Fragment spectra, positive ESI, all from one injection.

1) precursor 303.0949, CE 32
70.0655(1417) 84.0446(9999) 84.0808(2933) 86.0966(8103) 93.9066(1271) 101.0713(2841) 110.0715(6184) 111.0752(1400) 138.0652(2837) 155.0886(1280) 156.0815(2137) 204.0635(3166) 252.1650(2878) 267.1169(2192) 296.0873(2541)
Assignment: Best ion formula, uncertain: C13H16N2NaO5+. This ion alone may not settle the call. RT = 234 s.
Fragment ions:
  70.0655 = C4H8N+
  84.0446 = C4H6NO+
  84.0808 = C5H10N+
  86.0966 = C5H12N+
  101.0713 = C4H9N2O+
  156.0815 = C11H10N+
  204.0635 = C9H11NNaO3+ (loss of C4H5NO2)

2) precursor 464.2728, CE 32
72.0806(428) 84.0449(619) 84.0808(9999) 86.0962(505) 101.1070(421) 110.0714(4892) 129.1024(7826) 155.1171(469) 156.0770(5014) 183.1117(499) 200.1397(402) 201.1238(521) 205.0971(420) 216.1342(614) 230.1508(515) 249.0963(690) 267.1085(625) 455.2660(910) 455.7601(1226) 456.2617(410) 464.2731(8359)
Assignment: Fragments with one fitting formula: 156.0770 C6H10N3O2+, 129.1024 C6H13N2O+, 110.0714 C5H8N3+, 86.0962 C5H12N+, 84.0808 C5H10N+, 84.0449 C4H6NO+. No confident formula. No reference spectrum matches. RT = 246 s

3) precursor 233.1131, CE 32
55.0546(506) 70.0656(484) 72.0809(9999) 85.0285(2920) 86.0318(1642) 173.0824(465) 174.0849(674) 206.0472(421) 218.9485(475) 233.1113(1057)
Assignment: Best ion formula, uncertain: C9H17N2O5+. The call may need more than this one scan. RT = 252 s.
Possible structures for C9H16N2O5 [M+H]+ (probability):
  0.51 H-val-asp-oh, CC(C)C(N)C(=O)NC(CC(=O)O)C(=O)O
  0.49 not listed
Fragment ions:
  55.0546 = C4H7+
  70.0656 = C4H8N+
  72.0809 = C4H10N+
  85.0285 = C4H5O2+
  233.1113 = C9H17N2O5+ precursor

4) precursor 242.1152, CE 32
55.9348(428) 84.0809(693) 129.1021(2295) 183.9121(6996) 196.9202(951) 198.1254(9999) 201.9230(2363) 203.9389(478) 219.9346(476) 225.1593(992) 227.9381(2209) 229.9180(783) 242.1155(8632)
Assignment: Neutral losses: CO2 to 198.1254. Fragments with one fitting formula: 129.1021 C6H13N2O+, 84.0809 C5H10N+. No confident formula. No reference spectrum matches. RT = 242 s

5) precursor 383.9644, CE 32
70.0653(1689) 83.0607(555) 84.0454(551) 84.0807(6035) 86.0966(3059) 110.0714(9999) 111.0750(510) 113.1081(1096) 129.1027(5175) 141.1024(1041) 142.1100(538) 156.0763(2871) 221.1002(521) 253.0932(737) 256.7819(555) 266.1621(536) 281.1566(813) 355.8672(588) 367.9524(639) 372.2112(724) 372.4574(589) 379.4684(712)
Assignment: Fragments with one fitting formula: 156.0763 C6H10N3O2+, 141.1024 C7H13N2O+, 129.1027 C6H13N2O+, 110.0714 C5H8N3+, 86.0966 C5H12N+, 84.0807 C5H10N+, 83.0607 C4H7N2+, 70.0653 C4H8N+. No confident formula. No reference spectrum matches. The spectrum may be mixed. RT = 246 s

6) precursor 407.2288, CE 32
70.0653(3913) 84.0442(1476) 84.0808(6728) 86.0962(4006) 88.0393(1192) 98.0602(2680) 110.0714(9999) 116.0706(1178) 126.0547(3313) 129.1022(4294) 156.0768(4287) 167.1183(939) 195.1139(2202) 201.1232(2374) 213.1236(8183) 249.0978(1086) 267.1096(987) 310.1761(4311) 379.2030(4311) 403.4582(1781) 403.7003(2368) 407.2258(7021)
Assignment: Fragments with one fitting formula: 167.1183 C9H15N2O+, 156.0768 C6H10N3O2+, 129.1022 C6H13N2O+, 126.0547 C6H8NO2+, 116.0706 C5H10NO2+, 110.0714 C5H8N3+, 98.0602 C5H8NO+, 88.0393 C3H6NO2+, 86.0962 C5H12N+, 84.0808 C5H10N+, 84.0442 C4H6NO+, 70.0653 C4H8N+. Formula candidates: C20H31N4O5+, score 0.31. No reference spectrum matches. The spectrum may be mixed. RT = 245 s

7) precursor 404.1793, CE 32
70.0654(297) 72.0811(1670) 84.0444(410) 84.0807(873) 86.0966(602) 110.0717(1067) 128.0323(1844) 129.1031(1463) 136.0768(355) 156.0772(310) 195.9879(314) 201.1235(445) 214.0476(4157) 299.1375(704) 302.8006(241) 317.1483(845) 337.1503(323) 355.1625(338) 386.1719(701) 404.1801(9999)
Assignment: Best ion formula, uncertain: C18H27N3NaO6+. RT = 257 s.
Possible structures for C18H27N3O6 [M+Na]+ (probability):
  0.11 Ile-Tyr-Ser, CCC(C)C(N)C(=O)NC(Cc1ccc(O)cc1)C(=O)NC(CO)C(=O)O
  0.07 Ile-Ser-Tyr, CCC(C)C(N)C(=O)NC(CO)C(=O)NC(Cc1ccc(O)cc1)C(=O)O
  0.05 Ser-Tyr-Ile, CCC(C)C(NC(=O)C(Cc1ccc(O)cc1)NC(=O)C(N)CO)C(=O)O
  0.04 Tyr-Ser-Leu, CC(C)CC(NC(=O)C(CO)NC(=O)C(N)Cc1ccc(O)cc1)C(=O)O
  0.04 Leu-Tyr-Ser, CC(C)CC(N)C(=O)NC(Cc1ccc(O)cc1)C(=O)NC(CO)C(=O)O
  0.69 not listed
Fragment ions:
  70.0654 = C4H8N+
  72.0811 = C4H10N+
  84.0444 = C4H6NO+
  84.0807 = C5H10N+
  86.0966 = C5H12N+
  110.0717 = C5H8N3+
  128.0323 = C3H7NNaO3+
  129.1031 = C6H13N2O+
  156.0772 = C6H10N3O2+
  201.1235 = C9H17N2O3+
  214.0476 = C10H9NNaO3+
  299.1375 = C15H20N2NaO3+
  317.1483 = C15H22N2NaO4+ (loss of C3H5NO2)
  404.1801 = C18H27N3NaO6+ precursor

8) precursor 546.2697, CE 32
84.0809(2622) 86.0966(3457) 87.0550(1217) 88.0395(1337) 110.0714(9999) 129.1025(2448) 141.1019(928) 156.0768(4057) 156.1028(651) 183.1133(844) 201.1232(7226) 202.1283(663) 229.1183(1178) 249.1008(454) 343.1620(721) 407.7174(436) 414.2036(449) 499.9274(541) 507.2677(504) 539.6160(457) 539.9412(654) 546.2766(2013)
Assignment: Fragments with one fitting formula: 156.0768 C6H10N3O2+, 129.1025 C6H13N2O+, 110.0714 C5H8N3+, 88.0395 C3H6NO2+, 87.0550 C3H7N2O+, 86.0966 C5H12N+, 84.0809 C5H10N+. No confident formula. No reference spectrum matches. The spectrum may be mixed. RT = 245 s

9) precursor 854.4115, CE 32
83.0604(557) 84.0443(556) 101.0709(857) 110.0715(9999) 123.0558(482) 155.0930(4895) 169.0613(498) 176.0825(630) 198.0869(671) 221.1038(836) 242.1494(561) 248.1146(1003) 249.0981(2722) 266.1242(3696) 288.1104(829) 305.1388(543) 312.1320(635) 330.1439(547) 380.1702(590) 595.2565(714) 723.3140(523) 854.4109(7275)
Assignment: Best ion formula, uncertain: C34H56N13O13+. RT = 236 s.
Fragment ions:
  83.0604 = C4H7N2+
  84.0443 = C4H6NO+
  101.0709 = C4H9N2O+
  110.0715 = C5H8N3+
  123.0558 = C6H7N2O+
  155.0930 = C6H11N4O+
  169.0613 = C7H9N2O3+
  176.0825 = C9H10N3O+
  198.0869 = C8H12N3O3+
  221.1038 = C10H13N4O2+
  242.1494 = C11H20N3O3+
  248.1146 = C11H14N5O2+
  249.0981 = C11H13N4O3+
  312.1320 = C13H14N9O+
  380.1702 = C19H26NO7+
  854.4109 = C34H56N13O13+ precursor

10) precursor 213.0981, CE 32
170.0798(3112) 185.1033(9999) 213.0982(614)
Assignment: Likely CN(C=O)c1c(N)n(C)c(=O)n(C)c1=O (C8H12N4O3, [M+H]+). Likely class: Diazines. RT = 247 s.
Possible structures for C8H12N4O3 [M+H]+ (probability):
  0.71 CN(C=O)c1c(N)n(C)c(=O)n(C)c1=O
  0.29 not listed
Fragment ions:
  170.0798 = C6H10N4O2+•
  185.1033 = C7H13N4O2+ (loss of CO)
  213.0982 = C8H13N4O3+ precursor

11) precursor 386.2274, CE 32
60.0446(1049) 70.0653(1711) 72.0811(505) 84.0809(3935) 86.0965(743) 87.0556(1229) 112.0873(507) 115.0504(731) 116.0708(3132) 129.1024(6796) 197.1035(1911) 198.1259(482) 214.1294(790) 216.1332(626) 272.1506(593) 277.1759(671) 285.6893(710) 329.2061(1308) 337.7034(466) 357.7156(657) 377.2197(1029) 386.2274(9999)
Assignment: Fragments with one fitting formula: 129.1024 C6H13N2O+, 116.0708 C5H10NO2+, 115.0504 C4H7N2O2+, 112.0873 C5H10N3+, 87.0556 C3H7N2O+, 86.0965 C5H12N+, 84.0809 C5H10N+, 72.0811 C4H10N+, 70.0653 C4H8N+, 60.0446 C2H6NO+. Formula candidates: C18H32N3O6+, score 0.15. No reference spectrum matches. The spectrum may be mixed. RT = 263 s

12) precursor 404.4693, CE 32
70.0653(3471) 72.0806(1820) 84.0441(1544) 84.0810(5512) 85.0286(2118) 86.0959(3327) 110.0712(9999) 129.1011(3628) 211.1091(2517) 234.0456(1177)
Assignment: Fragments with one fitting formula: 110.0712 C5H8N3+, 86.0959 C5H12N+, 85.0286 C4H5O2+, 84.0810 C5H10N+, 84.0441 C4H6NO+, 72.0806 C4H10N+, 70.0653 C4H8N+. No confident formula. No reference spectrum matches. RT = 236 s

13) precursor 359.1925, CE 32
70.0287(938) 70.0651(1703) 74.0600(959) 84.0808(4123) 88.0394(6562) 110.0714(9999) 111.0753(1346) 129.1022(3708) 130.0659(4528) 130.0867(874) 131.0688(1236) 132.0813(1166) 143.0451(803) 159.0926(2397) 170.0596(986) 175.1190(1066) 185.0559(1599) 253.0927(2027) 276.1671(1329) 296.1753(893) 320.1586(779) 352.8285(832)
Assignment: C15H27N4O6+; most likely C15H28N4O7 as [M+H-H2O]+. No structure assigned. This scan alone may not settle the call. RT = 236 s.
Possible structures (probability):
  0.25 Glu-Lys-Thr, CC(O)C(NC(=O)C(CCCCN)NC(=O)C(N)CCC(=O)O)C(=O)O as [M+H-H2O]+
  0.03 CC(O)C(NC(=O)C(CCCCN)NC(=O)C1CCC(=O)N1)C(=O)O as [M+H]+ (in silico)
  0.72 not listed
Fragment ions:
  70.0287 = C3H4NO+
  70.0651 = C4H8N+
  74.0600 = C3H8NO+
  84.0808 = C5H10N+
  88.0394 = C3H6NO2+
  110.0714 = C5H8N3+
  129.1022 = C6H13N2O+
  130.0659 = C9H8N+
  130.0867 = C6H12NO2+
  132.0813 = C9H10N+
  143.0451 = C5H7N2O3+
  159.0926 = C10H11N2+
  170.0596 = C11H8NO+
  175.1190 = C6H15N4O2+
  185.0559 = C7H9N2O4+

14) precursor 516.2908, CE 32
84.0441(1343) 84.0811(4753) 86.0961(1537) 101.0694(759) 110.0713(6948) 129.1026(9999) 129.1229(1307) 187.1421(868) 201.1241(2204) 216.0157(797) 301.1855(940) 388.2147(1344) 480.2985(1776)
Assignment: Fragments with one fitting formula: 129.1026 C6H13N2O+, 110.0713 C5H8N3+, 86.0961 C5H12N+, 84.0811 C5H10N+, 84.0441 C4H6NO+. No confident formula. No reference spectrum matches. The spectrum may be mixed. RT = 245 s

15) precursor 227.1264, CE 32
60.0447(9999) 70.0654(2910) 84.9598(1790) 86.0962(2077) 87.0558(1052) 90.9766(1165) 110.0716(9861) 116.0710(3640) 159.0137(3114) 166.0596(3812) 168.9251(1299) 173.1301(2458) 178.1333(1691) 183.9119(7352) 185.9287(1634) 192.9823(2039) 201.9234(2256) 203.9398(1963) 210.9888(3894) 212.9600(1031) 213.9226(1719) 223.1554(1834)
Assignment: Fragments with one fitting formula: 110.0716 C5H8N3+, 86.0962 C5H12N+, 70.0654 C4H8N+, 60.0447 C2H6NO+. No confident formula. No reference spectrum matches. RT = 254 s

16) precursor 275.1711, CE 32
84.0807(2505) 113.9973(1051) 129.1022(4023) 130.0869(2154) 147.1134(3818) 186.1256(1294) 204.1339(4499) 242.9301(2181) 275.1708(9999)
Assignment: Fragments with one fitting formula: 147.1134 C6H15N2O2+, 130.0869 C6H12NO2+, 129.1022 C6H13N2O+, 84.0807 C5H10N+. No confident formula. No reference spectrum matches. RT = 248 s

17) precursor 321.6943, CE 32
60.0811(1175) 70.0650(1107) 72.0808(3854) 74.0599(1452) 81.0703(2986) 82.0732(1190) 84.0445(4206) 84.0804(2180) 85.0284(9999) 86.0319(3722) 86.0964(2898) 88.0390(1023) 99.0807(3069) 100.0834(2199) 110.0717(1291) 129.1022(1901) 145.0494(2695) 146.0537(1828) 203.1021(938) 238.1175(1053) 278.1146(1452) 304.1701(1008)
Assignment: Fragments with one fitting formula: 110.0717 C5H8N3+, 99.0807 C6H11O+, 88.0390 C3H6NO2+, 86.0964 C5H12N+, 85.0284 C4H5O2+, 84.0804 C5H10N+, 84.0445 C4H6NO+, 81.0703 C6H9+, 74.0599 C3H8NO+, 72.0808 C4H10N+, 70.0650 C4H8N+, 60.0811 C3H10N+. No confident formula. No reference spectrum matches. The spectrum may be mixed. RT = 243 s

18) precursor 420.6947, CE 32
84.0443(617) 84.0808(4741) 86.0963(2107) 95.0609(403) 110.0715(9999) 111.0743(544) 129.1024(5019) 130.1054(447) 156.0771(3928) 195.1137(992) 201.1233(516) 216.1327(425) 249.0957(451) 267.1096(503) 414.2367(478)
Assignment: Fragments with one fitting formula: 156.0771 C6H10N3O2+, 129.1024 C6H13N2O+, 110.0715 C5H8N3+, 86.0963 C5H12N+, 84.0808 C5H10N+, 84.0443 C4H6NO+. No confident formula. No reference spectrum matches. RT = 245 s

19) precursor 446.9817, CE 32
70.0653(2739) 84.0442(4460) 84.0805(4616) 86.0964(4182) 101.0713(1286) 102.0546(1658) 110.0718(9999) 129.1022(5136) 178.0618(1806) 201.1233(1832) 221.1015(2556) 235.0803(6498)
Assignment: Fragments with one fitting formula: 129.1022 C6H13N2O+, 102.0546 C4H8NO2+, 101.0713 C4H9N2O+, 86.0964 C5H12N+, 84.0805 C5H10N+, 84.0442 C4H6NO+, 70.0653 C4H8N+. No confident formula. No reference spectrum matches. The spectrum may be mixed. RT = 248 s

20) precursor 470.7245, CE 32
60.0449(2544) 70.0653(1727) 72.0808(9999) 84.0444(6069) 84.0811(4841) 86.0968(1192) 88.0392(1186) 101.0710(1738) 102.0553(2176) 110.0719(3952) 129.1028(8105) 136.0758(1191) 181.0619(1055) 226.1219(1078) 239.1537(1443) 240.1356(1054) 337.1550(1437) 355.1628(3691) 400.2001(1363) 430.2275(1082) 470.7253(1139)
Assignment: Fragments with one fitting formula: 136.0758 C8H10NO+, 129.1028 C6H13N2O+, 102.0553 C4H8NO2+, 101.0710 C4H9N2O+, 88.0392 C3H6NO2+, 86.0968 C5H12N+, 84.0811 C5H10N+, 84.0444 C4H6NO+, 72.0808 C4H10N+, 70.0653 C4H8N+, 60.0449 C2H6NO+. No confident formula. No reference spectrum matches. The spectrum may be mixed. RT = 258 s

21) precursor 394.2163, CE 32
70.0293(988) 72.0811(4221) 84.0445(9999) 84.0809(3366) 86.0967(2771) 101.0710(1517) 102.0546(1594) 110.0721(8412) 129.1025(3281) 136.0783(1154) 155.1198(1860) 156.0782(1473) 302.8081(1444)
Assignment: Fragments with one fitting formula: 129.1025 C6H13N2O+, 102.0546 C4H8NO2+, 101.0710 C4H9N2O+, 86.0967 C5H12N+, 84.0809 C5H10N+, 84.0445 C4H6NO+, 72.0811 C4H10N+, 70.0293 C3H4NO+. No confident formula. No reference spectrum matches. RT = 258 s

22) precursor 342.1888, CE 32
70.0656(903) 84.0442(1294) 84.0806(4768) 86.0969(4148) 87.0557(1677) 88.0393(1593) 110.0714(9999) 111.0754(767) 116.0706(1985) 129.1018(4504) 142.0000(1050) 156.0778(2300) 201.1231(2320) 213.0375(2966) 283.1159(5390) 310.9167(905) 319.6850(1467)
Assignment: Ion formula C15H29NNaO6+; adduct and structure open. Likely class: Fatty Acyls. This ion alone may not settle the call. RT = 244 s.
Fragment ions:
  70.0656 = C4H8N+
  84.0442 = C4H6NO+
  84.0806 = C5H10N+
  86.0969 = C5H12N+
  88.0393 = C3H6NO2+
  116.0706 = C5H10NO2+
  213.0375 = C7H10NaO6+
  283.1159 = C12H20NaO6+ (loss of C3H9N)

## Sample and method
Sample origin: Homo sapiens
Instrument: Thermo Q Exactive HF-X Orbitrap
Clinical group: normal semen quality
Material: seminal plasma
Birth outcome: Not-live birth
Sample: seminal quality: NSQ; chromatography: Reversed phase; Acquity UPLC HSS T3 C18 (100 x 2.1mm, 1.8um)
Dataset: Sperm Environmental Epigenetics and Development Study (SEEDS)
